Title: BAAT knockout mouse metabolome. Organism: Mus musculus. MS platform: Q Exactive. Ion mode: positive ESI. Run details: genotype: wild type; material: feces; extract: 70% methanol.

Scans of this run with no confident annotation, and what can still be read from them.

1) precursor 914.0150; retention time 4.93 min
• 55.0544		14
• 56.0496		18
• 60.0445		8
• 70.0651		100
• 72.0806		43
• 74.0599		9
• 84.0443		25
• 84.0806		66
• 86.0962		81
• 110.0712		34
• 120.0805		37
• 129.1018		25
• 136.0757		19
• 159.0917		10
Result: Small ions: 159.0917 C10H11N2+, 136.0757 C8H10NO+, 129.1018 C6H13N2O+, 120.0805 C8H10N+, 110.0712 C5H8N3+, 86.0962 C5H12N+, 84.0806 C5H10N+, 84.0443 C4H6NO+, 74.0599 C3H8NO+, 72.0806 C4H10N+, 70.0651 C4H8N+, 60.0445 C2H6NO+, 56.0496 C3H6N+, 55.0544 C4H7+.

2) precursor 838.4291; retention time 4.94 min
• 55.0545		10 = C4H7+
• 56.0496		11 = C3H6N+
• 70.0650		100 = C4H8N+
• 72.0807		49 = C4H10N+
• 83.0602		10 = C4H7N2+
• 84.0442		23 = C4H6NO+
• 84.0806		70 = C5H10N+
• 86.0962		63 = C5H12N+
• 102.0549		9 = C4H8NO2+
• 110.0711		36 = C5H8N3+
• 120.0807		35 = C8H10N+
• 129.1019		27 = C6H13N2O+
• 136.0754		15 = C8H10NO+
• 159.0909		11 = C10H11N2+
Result: Ion formula probably C40H61N7NaO11+. Another ion of the same compound would help confirm this. (p = 0.61)

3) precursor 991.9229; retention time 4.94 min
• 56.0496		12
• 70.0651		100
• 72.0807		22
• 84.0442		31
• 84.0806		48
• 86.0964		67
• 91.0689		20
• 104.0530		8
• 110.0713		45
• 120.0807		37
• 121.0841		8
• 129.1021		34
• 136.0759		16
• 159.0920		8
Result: Small ions: 159.0920 C10H11N2+, 136.0759 C8H10NO+, 129.1021 C6H13N2O+, 120.0807 C8H10N+, 110.0713 C5H8N3+, 86.0964 C5H12N+, 84.0806 C5H10N+, 84.0442 C4H6NO+, 72.0807 C4H10N+, 70.0651 C4H8N+, 56.0496 C3H6N+.

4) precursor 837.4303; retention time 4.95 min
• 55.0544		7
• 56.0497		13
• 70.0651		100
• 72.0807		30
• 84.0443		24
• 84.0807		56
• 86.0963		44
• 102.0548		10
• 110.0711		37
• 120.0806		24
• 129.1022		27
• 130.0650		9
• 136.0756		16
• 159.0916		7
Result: Small ions: 159.0916 C10H11N2+, 136.0756 C8H10NO+, 130.0650 C9H8N+, 129.1022 C6H13N2O+, 120.0806 C8H10N+, 110.0711 C5H8N3+, 102.0548 C4H8NO2+, 86.0963 C5H12N+, 84.0807 C5H10N+, 84.0443 C4H6NO+, 72.0807 C4H10N+, 70.0651 C4H8N+, 56.0497 C3H6N+, 55.0544 C4H7+.

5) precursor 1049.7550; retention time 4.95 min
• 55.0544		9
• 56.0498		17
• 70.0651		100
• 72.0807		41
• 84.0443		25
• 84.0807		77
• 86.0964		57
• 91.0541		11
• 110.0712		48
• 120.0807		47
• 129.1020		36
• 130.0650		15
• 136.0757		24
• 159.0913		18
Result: Small ions: 159.0913 C10H11N2+, 136.0757 C8H10NO+, 130.0650 C9H8N+, 129.1020 C6H13N2O+, 120.0807 C8H10N+, 110.0712 C5H8N3+, 91.0541 C7H7+, 86.0964 C5H12N+, 84.0807 C5H10N+, 84.0443 C4H6NO+, 72.0807 C4H10N+, 70.0651 C4H8N+, 56.0498 C3H6N+, 55.0544 C4H7+.

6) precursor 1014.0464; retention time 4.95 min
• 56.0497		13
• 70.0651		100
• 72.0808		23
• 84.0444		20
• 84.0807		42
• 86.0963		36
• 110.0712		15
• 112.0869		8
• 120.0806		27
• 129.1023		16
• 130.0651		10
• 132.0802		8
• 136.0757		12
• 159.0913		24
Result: Small ions: 159.0913 C10H11N2+, 136.0757 C8H10NO+, 132.0802 C9H10N+, 130.0651 C9H8N+, 129.1023 C6H13N2O+, 120.0806 C8H10N+, 112.0869 C5H10N3+, 110.0712 C5H8N3+, 86.0963 C5H12N+, 84.0807 C5H10N+, 84.0444 C4H6NO+, 72.0808 C4H10N+, 70.0651 C4H8N+, 56.0497 C3H6N+.

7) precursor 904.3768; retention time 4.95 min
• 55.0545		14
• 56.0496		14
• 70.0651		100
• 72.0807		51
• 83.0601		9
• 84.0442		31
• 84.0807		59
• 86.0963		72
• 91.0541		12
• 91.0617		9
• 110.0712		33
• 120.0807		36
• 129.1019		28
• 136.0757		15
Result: Small ions: 136.0757 C8H10NO+, 129.1019 C6H13N2O+, 120.0807 C8H10N+, 110.0712 C5H8N3+, 91.0541 C7H7+, 86.0963 C5H12N+, 84.0807 C5H10N+, 84.0442 C4H6NO+, 83.0601 C4H7N2+, 72.0807 C4H10N+, 70.0651 C4H8N+, 56.0496 C3H6N+, 55.0545 C4H7+.

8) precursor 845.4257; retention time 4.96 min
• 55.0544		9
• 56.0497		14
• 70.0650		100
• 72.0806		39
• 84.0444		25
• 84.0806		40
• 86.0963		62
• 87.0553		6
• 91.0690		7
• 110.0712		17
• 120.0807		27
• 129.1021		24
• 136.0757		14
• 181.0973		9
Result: Small ions: 136.0757 C8H10NO+, 129.1021 C6H13N2O+, 120.0807 C8H10N+, 110.0712 C5H8N3+, 87.0553 C3H7N2O+, 86.0963 C5H12N+, 84.0806 C5H10N+, 84.0444 C4H6NO+, 72.0806 C4H10N+, 70.0650 C4H8N+, 56.0497 C3H6N+, 55.0544 C4H7+.
